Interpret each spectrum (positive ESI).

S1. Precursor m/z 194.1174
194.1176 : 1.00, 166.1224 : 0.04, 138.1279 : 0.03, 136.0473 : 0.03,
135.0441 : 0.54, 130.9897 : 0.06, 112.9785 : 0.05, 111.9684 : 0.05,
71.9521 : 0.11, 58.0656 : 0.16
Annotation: C11H16NO2+; most likely C11H16NO2 as [M]+. No structure assigned. Estimated probability 0.80. It comes off at 3.1 min.
Structure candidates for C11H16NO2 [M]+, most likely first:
(4-carboxyphenyl)methyl-trimethylazanium, C[N+](C)(C)Cc1ccc(C(=O)O)cc1 (48%)
(3-carboxyphenyl)methyl-trimethylazanium, C[N+](C)(C)Cc1cccc(C(=O)O)c1 (3%)
not listed (49%)

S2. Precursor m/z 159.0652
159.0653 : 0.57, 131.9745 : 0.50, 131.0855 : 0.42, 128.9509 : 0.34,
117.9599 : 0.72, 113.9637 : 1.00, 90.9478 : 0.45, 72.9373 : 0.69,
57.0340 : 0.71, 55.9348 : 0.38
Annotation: Ion formula probably C7H11O4+. This scan alone may not settle the call. Much of the strong signal is not assigned to this ion. It comes off at 2.8 min.

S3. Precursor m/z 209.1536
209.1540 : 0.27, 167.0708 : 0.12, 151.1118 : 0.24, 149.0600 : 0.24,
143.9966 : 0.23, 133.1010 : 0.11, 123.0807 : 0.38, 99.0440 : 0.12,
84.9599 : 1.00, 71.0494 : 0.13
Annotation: Main product ions: 151.1118 C10H15O+, 123.0807 C8H11O+, 71.0494 C4H7O+. C13H21O2+; most likely C13H20O2 as [M+H]+. No structure assigned. It comes off at 2.7 min.

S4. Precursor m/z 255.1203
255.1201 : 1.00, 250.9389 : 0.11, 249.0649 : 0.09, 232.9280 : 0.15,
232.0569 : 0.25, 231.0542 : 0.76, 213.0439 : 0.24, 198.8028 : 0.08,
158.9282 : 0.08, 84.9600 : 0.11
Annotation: Reads as inorganic or metal-containing ion. This scan alone may not settle the call. Estimated probability 0.78. It comes off at 2.7 min.

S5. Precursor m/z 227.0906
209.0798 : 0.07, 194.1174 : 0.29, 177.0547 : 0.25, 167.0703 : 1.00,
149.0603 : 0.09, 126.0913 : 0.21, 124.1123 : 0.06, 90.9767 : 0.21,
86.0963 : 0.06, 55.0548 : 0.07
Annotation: The ion is C11H15O5+. This scan alone may not settle the call. Estimated probability 0.97. It comes off at 2.7 min.

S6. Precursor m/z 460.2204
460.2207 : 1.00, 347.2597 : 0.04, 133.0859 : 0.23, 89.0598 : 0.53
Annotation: C25H31N3NaO4+; most likely C25H31N3O4 as [M+Na]+. No structure assigned. This scan alone may not settle the call. Estimated probability 0.71. It comes off at 3.0 min.

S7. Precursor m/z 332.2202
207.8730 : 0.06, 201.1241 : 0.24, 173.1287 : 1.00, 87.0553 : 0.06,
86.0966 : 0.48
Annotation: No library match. No formula scored well. Small ions: 173.1287 C8H17N2O2+, 87.0553 C3H7N2O+, 86.0966 C5H12N+. Possible markers: 86.0966 (leucine or isoleucine immonium). It comes off at 2.7 min.

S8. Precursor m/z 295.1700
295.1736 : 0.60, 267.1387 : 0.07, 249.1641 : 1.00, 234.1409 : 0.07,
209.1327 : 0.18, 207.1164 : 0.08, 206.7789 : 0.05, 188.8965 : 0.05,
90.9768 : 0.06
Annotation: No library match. Tentative formulas, best first: C20H23O2+, score 0.78. If right, neutral C20H22O2, [M+H]+. Assuming C20H23O2+: main product ions: 267.1387 C18H19O2+, 249.1641 C19H21+, 209.1327 C16H17+, 207.1164 C16H15+. Mass differences fit CH2O2 to 249.1641. It comes off at 2.9 min.

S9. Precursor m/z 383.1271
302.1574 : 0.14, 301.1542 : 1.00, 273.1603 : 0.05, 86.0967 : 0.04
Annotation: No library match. Tentative formulas, best first: C17H23N2O6S+, score 0.58. If right, neutral C17H22N2O6S, [M+H]+. It comes off at 3.0 min.

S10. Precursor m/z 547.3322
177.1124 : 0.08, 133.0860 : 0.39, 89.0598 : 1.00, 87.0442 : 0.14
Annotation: Fragments: 177.1124 C8H17O4+, 133.0860 C6H13O3+, 89.0598 C4H9O2+, 87.0442 C4H7O2+. [M+H]+ of C24H50O13, probably dodecaethylene glycol, OCCOCCOCCOCCOCCOCCOCCOCCOCCOCCOCCOCCO. Likely class: Organooxygen compounds. Estimated probability 0.84. It comes off at 3.0 min.
Structure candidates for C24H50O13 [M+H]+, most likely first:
dodecaethylene glycol, OCCOCCOCCOCCOCCOCCOCCOCCOCCOCCOCCOCCO (84%)
not listed (16%)

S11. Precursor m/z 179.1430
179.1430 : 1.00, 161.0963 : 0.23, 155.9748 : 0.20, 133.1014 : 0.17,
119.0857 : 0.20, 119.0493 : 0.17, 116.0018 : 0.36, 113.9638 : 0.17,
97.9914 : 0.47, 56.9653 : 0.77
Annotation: Ion formula probably C12H19O+. Possibly formed in the source. Much of the strong signal is not assigned to this ion. It comes off at 2.9 min.

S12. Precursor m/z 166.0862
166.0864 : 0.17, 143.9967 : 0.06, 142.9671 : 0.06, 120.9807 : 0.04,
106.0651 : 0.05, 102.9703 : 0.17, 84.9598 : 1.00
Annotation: The ion is C9H12NO2+. Much of the strong signal is not assigned to this ion. It comes off at 3.0 min.

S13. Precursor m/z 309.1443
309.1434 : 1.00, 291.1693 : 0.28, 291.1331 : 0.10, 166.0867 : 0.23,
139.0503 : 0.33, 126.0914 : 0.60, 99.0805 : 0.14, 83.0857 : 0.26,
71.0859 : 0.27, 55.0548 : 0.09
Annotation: Ion formula probably C15H21N2O5+. This scan alone may not settle the call. Estimated probability 0.71. It comes off at 3.1 min.

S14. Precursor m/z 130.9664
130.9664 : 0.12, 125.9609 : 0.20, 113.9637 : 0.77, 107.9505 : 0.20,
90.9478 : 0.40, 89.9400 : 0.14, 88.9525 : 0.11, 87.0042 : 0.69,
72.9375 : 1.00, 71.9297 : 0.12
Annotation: Likely iron adduct ion: FeC2H5NO2+. Estimated probability 0.97. It comes off at 2.7 min.

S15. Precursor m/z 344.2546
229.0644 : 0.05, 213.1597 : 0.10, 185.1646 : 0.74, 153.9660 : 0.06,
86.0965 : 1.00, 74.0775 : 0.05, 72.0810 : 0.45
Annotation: Peaks explained: 185.1646 C10H21N2O+, 86.0965 C5H12N+, 72.0810 C4H10N+. Tentatively Val-Leu-Ile, CCC(C)C(NC(=O)C(CC(C)C)NC(=O)C(N)C(C)C)C(=O)O or a related isomer (C17H33N3O4, [M+H]+). Estimated probability 0.52. It comes off at 2.8 min.
Structure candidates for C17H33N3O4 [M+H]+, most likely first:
Val-Ile-Ile, CCC(C)C(NC(=O)C(NC(=O)C(N)C(C)C)C(C)CC)C(=O)O (6%)
Val-Ile-Leu, CCC(C)C(NC(=O)C(N)C(C)C)C(=O)NC(CC(C)C)C(=O)O (4%)
Val-Leu-Ile, CCC(C)C(NC(=O)C(CC(C)C)NC(=O)C(N)C(C)C)C(=O)O (3%)
not listed (87%)

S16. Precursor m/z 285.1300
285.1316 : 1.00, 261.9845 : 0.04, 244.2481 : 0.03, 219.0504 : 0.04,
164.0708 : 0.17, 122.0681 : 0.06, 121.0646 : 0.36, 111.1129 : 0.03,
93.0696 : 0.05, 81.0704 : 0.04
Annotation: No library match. No formula scored well. Small ions: 93.0696 C7H9+, 81.0704 C6H9+. It comes off at 3.0 min.

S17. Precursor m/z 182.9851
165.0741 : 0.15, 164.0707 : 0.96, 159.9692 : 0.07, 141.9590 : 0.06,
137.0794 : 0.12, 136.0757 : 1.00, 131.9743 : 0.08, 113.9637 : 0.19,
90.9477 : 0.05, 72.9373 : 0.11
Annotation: Likely iron adduct ion: FeC5H7N2O2+. This scan alone may not settle the call. Estimated probability 0.92. It comes off at 3.1 min.

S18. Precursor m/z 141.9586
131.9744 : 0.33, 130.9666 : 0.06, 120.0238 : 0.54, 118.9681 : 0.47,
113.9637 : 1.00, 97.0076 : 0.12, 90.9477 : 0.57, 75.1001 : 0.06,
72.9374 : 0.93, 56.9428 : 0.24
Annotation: Reads as inorganic or metal-containing ion. Estimated probability 0.80. It comes off at 2.7 min.

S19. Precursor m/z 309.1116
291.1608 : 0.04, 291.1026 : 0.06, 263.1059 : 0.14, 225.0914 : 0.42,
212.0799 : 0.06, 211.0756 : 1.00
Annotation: Main product ions: 225.0914 C15H13O2+, 211.0756 C14H11O2+. C19H17O4+; most likely C19H16O4 as [M+H]+. No structure assigned. Estimated probability 0.84. It comes off at 2.8 min.
Structure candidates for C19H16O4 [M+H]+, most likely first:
O=C1C=Cc2ccc(O)c(c2)-c2cc(ccc2O)CCC(=O)C1 (in silico) (13%)
O=C1C=CC(=O)Cc2ccc(O)c(c2)-c2cc(ccc2O)CC1 (in silico) (4%)
not listed (83%)

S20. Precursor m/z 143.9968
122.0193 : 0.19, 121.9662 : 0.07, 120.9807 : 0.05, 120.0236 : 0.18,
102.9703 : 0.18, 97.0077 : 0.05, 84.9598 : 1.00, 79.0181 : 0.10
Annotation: Reads as inorganic or metal-containing ion. This scan alone may not settle the call. Estimated probability 0.78. It comes off at 2.8 min.

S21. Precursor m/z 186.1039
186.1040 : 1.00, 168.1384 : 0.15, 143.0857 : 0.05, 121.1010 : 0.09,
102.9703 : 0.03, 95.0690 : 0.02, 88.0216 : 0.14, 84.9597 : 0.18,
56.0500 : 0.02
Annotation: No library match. No formula scored well. Small ions: 143.0857 C11H11+, 121.1010 C9H13+, 56.0500 C3H6N+. It comes off at 3.1 min.

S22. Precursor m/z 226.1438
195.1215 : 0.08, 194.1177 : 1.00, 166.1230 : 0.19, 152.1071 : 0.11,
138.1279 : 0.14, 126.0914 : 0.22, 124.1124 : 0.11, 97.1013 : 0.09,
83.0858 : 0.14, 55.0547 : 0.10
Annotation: Peaks explained: 194.1177 C11H16NO2+, 126.0914 C7H12NO+. C12H20NO3+; most likely C12H19NO3 as [M+H]+. No structure assigned. Estimated probability 0.88. It comes off at 2.7 min.

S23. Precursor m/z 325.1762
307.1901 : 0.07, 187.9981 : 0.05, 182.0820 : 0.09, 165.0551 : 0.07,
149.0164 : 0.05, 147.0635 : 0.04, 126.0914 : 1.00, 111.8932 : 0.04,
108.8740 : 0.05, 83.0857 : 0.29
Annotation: Main product ions: 182.0820 C9H12NO3+, 126.0914 C7H12NO+, 83.0857 C6H11+. Ion formula probably C16H25N2O5+. Estimated probability 0.58. It comes off at 2.9 min.

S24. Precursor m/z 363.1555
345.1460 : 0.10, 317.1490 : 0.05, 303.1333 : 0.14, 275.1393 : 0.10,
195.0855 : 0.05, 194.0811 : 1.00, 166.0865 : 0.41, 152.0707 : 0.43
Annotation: Fragments: 345.1460 C18H21N2O5+, 303.1333 C16H19N2O4+, 275.1393 C15H19N2O3+, 194.0811 C10H12NO3+, 166.0865 C9H12NO2+, 152.0707 C8H10NO2+. Ion formula probably C18H23N2O6+. Estimated probability 0.50. It comes off at 2.9 min.

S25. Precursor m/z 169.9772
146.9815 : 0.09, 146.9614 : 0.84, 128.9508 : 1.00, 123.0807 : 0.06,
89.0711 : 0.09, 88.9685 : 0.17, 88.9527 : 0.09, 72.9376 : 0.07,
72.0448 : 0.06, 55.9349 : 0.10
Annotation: Reads as inorganic or metal-containing ion. Estimated probability 0.80. It comes off at 3.0 min.

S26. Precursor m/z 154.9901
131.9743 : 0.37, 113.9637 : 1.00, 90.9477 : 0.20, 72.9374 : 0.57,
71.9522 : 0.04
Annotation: Reads as inorganic or metal-containing ion. Estimated probability 0.80. It comes off at 2.8 min.

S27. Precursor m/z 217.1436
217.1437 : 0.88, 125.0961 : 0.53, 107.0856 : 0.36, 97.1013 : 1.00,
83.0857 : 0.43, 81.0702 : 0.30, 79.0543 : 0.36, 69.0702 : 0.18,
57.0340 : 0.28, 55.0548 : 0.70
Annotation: Main product ions: 125.0961 C8H13O+, 97.1013 C7H13+, 55.0548 C4H7+. A weak lead: MG 8:0;O, C11H22O5, [M+H-H2O]+. Estimated probability 0.78. It comes off at 2.7 min.

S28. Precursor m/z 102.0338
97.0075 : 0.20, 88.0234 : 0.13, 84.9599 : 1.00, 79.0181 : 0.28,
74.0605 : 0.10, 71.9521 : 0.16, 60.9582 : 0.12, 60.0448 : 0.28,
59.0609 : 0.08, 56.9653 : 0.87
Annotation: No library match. No formula scored well. It comes off at 2.7 min.

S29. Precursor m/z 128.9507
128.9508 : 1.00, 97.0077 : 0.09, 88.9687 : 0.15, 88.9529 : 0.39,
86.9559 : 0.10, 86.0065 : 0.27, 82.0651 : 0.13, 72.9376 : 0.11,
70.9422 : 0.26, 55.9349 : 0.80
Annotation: Reads as inorganic or metal-containing ion. Estimated probability 0.80. It comes off at 2.8 min.

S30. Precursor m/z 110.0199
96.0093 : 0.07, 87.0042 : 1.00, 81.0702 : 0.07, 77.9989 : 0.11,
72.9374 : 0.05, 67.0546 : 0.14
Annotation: Likely magnesium adduct ion: MgC2H4N3O+. This scan alone may not settle the call. Estimated probability 0.90. It comes off at 2.8 min.

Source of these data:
Species: Rattus norvegicus
Mass spectrometer: Q Exactive
Study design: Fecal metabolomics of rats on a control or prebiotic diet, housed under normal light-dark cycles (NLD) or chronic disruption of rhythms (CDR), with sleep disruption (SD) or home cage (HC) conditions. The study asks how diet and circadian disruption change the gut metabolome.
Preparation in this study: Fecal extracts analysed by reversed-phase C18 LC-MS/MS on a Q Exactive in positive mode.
Treatment: prebiotic diet
Material: feces
Setting: normal light-dark cycle
Dataset: ONR Primary - Rat - fecal
Repository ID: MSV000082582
